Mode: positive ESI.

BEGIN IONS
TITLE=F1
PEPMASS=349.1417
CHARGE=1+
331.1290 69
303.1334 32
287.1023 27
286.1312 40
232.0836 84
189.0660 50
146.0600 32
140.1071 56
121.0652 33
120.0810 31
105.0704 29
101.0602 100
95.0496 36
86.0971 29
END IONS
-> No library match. Formula: undetermined. Fragments with one fitting formula: 140.1071 C8H14NO+, 121.0652 C8H9O+, 120.0810 C8H10N+, 105.0704 C8H9+, 101.0602 C5H9O2+, 95.0496 C6H7O+, 86.0971 C5H12N+. Often a marker: 120.0810 (phenylalanine immonium), 86.0971 (leucine or isoleucine immonium); isomers are possible. RT = 9.2 min

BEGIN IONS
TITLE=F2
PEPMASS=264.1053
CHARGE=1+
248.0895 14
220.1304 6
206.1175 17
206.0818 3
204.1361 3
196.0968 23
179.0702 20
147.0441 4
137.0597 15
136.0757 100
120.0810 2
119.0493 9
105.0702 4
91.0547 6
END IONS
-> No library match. Ranked ion formulas (unconfirmed): C14H18NO2S+ 0.61. Top candidate: [M+H]+ of C14H17NO2S. Under C14H18NO2S+: fragments: 206.1175 C12H16NO2+, 147.0441 C9H7O2+, 137.0597 C8H9O2+, 136.0757 C8H10NO+, 119.0493 C8H7O+, 105.0702 C8H9+, 91.0547 C7H7+. RT = 9.2 min

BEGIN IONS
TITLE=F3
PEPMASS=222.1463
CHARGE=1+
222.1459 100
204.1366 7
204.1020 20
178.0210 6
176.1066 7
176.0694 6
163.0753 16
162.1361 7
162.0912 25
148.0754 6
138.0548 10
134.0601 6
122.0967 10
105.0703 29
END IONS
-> Composition C11H21NNaO2+; not identified further. Another ion of the same compound would help confirm this. RT = 9.2 min

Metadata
Instrument: Q Exactive
Sample metadata: run type: medium control; extract: methanol; medium: YMS
Study: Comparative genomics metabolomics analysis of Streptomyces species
